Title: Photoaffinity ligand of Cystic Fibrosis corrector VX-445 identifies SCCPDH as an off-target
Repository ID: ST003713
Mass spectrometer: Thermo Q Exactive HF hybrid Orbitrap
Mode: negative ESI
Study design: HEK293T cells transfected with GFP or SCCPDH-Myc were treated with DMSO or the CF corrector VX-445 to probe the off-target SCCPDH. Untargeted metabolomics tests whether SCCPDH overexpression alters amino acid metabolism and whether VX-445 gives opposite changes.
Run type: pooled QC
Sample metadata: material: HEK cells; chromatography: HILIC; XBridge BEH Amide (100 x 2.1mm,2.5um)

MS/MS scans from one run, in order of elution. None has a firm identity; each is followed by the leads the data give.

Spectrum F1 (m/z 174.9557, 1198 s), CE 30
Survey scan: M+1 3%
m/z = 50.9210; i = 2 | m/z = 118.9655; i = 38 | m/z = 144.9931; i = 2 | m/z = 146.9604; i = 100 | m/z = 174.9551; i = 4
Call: Reads as inorganic or metal-containing ion.

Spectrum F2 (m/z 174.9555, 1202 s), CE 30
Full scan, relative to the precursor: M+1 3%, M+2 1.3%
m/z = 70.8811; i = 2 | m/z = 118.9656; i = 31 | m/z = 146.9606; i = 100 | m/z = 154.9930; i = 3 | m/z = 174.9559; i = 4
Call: Reads as inorganic or metal-containing ion.

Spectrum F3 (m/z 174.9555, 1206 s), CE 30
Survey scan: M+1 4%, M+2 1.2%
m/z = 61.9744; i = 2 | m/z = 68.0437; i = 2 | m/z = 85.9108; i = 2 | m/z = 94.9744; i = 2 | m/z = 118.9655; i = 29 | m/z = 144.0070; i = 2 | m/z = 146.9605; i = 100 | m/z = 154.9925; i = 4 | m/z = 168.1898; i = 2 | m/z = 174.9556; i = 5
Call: Reads as inorganic or metal-containing ion.

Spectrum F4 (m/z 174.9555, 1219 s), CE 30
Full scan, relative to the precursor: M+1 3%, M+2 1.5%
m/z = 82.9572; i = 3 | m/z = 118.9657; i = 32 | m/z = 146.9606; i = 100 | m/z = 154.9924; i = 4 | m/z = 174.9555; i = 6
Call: Reads as inorganic or metal-containing ion. A better scan would help confirm this.

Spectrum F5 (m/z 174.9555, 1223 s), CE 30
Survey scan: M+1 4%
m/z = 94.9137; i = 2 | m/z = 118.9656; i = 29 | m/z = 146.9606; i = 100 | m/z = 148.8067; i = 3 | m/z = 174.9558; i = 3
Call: Reads as inorganic or metal-containing ion.

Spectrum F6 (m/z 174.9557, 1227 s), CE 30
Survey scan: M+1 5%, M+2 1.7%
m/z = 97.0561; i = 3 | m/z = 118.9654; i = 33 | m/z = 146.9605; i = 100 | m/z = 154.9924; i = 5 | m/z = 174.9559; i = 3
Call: Reads as inorganic or metal-containing ion.

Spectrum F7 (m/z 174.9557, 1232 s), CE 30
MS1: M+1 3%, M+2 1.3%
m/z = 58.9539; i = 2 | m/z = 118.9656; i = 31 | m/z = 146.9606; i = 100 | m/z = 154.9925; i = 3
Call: Reads as inorganic or metal-containing ion. A better scan would help confirm this.

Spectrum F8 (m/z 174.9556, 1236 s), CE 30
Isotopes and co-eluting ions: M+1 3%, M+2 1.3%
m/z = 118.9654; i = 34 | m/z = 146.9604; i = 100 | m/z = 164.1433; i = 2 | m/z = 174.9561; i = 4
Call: Reads as inorganic or metal-containing ion. A better scan would help confirm this.
